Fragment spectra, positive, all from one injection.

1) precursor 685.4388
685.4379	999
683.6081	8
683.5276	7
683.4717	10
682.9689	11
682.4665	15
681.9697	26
Ion formula probably C42H63NaO4P+. This ion alone may not settle the call. Eluted at 11.8 min.

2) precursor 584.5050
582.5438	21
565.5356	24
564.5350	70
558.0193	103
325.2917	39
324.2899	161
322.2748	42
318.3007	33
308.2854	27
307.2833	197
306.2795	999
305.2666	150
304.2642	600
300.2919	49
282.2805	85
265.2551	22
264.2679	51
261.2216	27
Likely formula C38H65NO3 ([M+H]+, ion C38H66NO3+). Class: Fatty Acyls. (p = 0.82). Eluted at 11.1 min.
Fragment ions: 282.2805: C18H36NO+; 304.2642: C20H34NO+; 306.2795: C20H36NO+; 322.2748: C20H36NO2+; 324.2899: C20H38NO2+
Possible structures for C38H65NO3 [M+H]+ (probability): CCC=CCC=CCC=CCCCCCCCC(=O)NCCOC(=O)CCCCCCCC=CCC=CCCCCC (in silico) (0.11); none of these (0.89)

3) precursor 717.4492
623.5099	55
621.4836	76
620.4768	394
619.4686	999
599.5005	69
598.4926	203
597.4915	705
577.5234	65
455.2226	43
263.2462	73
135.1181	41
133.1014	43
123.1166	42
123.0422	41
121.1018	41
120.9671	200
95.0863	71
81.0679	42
Ion formula C39H67NaO8P+; adduct and structure open. Eluted at 12.6 min.

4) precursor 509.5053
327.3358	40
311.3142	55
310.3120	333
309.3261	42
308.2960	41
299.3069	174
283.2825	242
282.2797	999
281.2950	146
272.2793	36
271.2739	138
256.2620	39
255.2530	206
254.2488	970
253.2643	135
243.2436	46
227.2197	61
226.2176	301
[M+H]+ of C32H64N2O2; a weak lead is N-[2-(tetradecanoylamino)ethyl]hexadecanamide, CCCCCCCCCCCCCCCC(=O)NCCNC(=O)CCCCCCCCCCCCC or something close to it. Class: Fatty Acyls. (p = 0.50). Eluted at 11.2 min.
Fragment ions: 226.2176: C14H28NO+; 243.2436: C14H31N2O+; 253.2643: C16H33N2+; 254.2488: C16H32NO+; 282.2797: C18H36NO+; 299.3069: C18H39N2O+; 308.2960: C20H38NO+; 310.3120: C20H40NO+
Possible structures for C32H64N2O2 [M+H]+ (probability): N-[2-(tetradecanoylamino)ethyl]hexadecanamide, CCCCCCCCCCCCCCCC(=O)NCCNC(=O)CCCCCCCCCCCCC (0.50); none of these (0.50)

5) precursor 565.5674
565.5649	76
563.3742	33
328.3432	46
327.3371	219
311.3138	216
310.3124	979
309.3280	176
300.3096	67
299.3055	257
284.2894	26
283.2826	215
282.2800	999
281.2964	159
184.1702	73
[M+H]+ of C36H72N2O2; a weak lead is N-[2-(hexadecanoylamino)ethyl]octadecanamide, CCCCCCCCCCCCCCCCCC(=O)NCCNC(=O)CCCCCCCCCCCCCCC or something close to it. (p = 0.52). Eluted at 13.1 min.
Fragment ions: 184.1702: C11H22NO+; 281.2964: C18H37N2+; 282.2800: C18H36NO+; 309.3280: C20H41N2+; 310.3124: C20H40NO+; 327.3371: C20H43N2O+; 565.5649: C36H73N2O2+ precursor
Possible structures for C36H72N2O2 [M+H]+ (probability): N-[2-(hexadecanoylamino)ethyl]octadecanamide, CCCCCCCCCCCCCCCCCC(=O)NCCNC(=O)CCCCCCCCCCCCCCC (0.43); none of these (0.57)

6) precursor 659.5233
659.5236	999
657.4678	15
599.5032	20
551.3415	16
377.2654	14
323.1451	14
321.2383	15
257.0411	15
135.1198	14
Ion formula probably C39H72NaO6+. Eluted at 11.6 min.

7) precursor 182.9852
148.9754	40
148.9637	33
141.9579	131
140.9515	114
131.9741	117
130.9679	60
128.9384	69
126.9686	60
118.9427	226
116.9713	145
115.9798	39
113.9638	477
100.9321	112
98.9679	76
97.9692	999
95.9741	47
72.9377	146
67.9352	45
Likely inorganic or metal-containing ion. (p = 0.80). Eluted at 13.4 min.

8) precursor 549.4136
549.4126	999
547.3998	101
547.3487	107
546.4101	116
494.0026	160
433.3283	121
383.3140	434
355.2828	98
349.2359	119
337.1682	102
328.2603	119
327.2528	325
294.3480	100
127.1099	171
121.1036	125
Ion formula probably C31H58NaO6+. Eluted at 11.3 min.

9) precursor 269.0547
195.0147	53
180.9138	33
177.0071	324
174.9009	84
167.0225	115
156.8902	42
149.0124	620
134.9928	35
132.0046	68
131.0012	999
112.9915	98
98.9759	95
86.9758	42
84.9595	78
Likely metal adduct ion. (p = 0.70). Eluted at 13.5 min.

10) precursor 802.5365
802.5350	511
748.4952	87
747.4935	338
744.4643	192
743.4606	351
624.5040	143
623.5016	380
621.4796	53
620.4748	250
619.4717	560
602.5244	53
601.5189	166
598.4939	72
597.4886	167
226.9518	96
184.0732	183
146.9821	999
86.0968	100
Likely formula C44H78NO8P ([M+Na]+, ion C44H78NNaO8P+). Class: Glycerophospholipids. This scan alone may not settle the call. (p = 0.90). Eluted at 13.2 min.
Fragment ions: 86.0968: C5H12N+; 146.9821: C2H5NaO4P+; 601.5189: C37H70NaO4+; 802.5350: C44H78NNaO8P+ precursor

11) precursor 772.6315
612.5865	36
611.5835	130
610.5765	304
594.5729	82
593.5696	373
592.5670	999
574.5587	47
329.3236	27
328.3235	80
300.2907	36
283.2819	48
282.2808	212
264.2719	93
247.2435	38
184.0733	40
Likely formula C44H85NO9 ([M+H]+, ion C44H86NO9+). (p = 0.99). Eluted at 11.2 min.
Fragment ions: 282.2808: C18H36NO+; 574.5587: C38H72NO2+; 592.5670: C38H74NO3+

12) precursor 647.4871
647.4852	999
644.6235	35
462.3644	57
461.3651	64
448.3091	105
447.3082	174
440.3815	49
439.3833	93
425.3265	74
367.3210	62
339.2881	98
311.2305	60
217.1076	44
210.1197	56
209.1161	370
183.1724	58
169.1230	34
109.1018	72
Ion formula probably C37H68NaO7+. Eluted at 11.6 min.
Fragment ions: 109.1018: C8H13+; 169.1230: C10H17O2+; 209.1161: C10H18NaO3+; 217.1076: C10H17O5+; 339.2881: C19H40NaO3+; 367.3210: C23H43O3+; 461.3651: C29H49O4+; 647.4852: C37H68NaO7+ precursor

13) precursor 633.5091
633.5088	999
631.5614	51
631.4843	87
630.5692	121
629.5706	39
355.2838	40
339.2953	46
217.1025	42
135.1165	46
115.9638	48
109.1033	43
Ion formula probably C37H70NaO6+. This scan alone may not settle the call. Eluted at 11.5 min.

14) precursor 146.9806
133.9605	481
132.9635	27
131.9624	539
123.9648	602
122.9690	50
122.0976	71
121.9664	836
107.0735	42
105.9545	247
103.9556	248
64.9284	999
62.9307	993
Likely inorganic or metal-containing ion. (p = 0.80). Eluted at 13.2 min.

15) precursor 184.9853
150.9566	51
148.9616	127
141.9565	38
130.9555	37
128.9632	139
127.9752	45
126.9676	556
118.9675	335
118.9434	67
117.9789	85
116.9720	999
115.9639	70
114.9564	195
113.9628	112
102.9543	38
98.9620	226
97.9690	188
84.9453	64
Likely inorganic or metal-containing ion. (p = 0.80). Eluted at 13.3 min.

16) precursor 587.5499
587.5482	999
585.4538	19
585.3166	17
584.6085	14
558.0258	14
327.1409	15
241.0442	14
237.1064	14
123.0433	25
Ion formula C36H72N2NaO2+; adduct and structure open. This ion alone may not settle the call. Eluted at 13.0 min.

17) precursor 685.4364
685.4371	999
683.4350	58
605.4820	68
Likely siloxane background ion. This scan alone may not settle the call. (p = 0.93). Eluted at 12.4 min.

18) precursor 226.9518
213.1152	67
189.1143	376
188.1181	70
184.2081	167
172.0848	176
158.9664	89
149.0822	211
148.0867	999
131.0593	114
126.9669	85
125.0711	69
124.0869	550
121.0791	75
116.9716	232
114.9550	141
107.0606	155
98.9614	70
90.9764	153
Likely inorganic or metal-containing ion. This scan alone may not settle the call. (p = 0.78). Eluted at 13.2 min.

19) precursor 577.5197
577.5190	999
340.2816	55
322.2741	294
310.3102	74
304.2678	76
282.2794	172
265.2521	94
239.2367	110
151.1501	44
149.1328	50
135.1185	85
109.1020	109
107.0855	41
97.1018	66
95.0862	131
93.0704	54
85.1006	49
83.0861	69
Ion formula probably C37H69O4+. Eluted at 11.0 min.

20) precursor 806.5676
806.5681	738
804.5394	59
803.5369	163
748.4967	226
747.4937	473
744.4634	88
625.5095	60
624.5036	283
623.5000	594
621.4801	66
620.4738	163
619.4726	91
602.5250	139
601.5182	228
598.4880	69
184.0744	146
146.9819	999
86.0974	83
Ion formula probably C44H82NNaO8P+. (p = 0.74). Eluted at 13.2 min.
Fragment ions: 86.0974: C5H12N+; 146.9819: C2H5NaO4P+; 601.5182: C37H70NaO4+; 806.5681: C44H82NNaO8P+ precursor

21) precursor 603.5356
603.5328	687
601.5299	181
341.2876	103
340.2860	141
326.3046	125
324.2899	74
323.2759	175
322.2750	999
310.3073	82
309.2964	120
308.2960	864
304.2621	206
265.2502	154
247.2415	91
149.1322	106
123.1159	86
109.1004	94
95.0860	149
Fragments with one fitting formula: 95.0860 C7H11+. No formula scored well. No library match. Eluted at 11.0 min.

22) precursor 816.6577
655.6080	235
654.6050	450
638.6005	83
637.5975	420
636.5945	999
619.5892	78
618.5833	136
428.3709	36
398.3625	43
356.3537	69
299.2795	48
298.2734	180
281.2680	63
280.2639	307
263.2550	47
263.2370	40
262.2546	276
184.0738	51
A weak lead: HexCer 40:1;O4, C46H89NO10, [M+H]+. (p = 0.67). Eluted at 11.3 min.
Fragment ions: 262.2546: C18H32N+; 263.2370: C18H31O+; 280.2639: C18H34NO+; 356.3537: C22H46NO2+; 618.5833: C40H76NO3+; 636.5945: C40H78NO4+; 654.6050: C40H80NO5+

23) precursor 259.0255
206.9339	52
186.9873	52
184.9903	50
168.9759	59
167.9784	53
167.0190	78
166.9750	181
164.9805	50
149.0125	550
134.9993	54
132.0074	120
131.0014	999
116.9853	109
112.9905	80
Likely metal adduct ion. (p = 0.82). Eluted at 13.6 min.

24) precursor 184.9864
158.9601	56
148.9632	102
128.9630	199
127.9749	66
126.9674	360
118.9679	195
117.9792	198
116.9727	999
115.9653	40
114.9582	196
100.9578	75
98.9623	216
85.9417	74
Likely inorganic or metal-containing ion. (p = 0.80). Eluted at 11.6 min.

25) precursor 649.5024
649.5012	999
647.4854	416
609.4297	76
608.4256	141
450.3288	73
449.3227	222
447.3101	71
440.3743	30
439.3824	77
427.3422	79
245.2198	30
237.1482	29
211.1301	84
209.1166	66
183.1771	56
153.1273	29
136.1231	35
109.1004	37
Ion formula probably C37H70NaO7+. This ion alone may not settle the call. Eluted at 11.3 min.

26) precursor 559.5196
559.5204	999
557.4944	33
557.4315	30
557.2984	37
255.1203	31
Ion formula probably C36H67N2O2+. This scan alone may not settle the call. Eluted at 12.5 min.

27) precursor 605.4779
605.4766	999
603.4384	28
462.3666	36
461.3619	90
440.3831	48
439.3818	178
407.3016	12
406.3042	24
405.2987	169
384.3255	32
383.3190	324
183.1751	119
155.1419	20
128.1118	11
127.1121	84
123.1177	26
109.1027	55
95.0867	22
Ion formula C35H66NaO6+; adduct and structure open. Eluted at 12.4 min.

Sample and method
Source given for the study: food metagenome
Instrument: maXis
Preparation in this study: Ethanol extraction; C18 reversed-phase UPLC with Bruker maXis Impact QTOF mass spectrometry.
Method: C18 RP-UPLC, Bruker maXis Impact QTOF
Extract: ethanol
Material: food
Project: ONR - Human Diet - QTOF
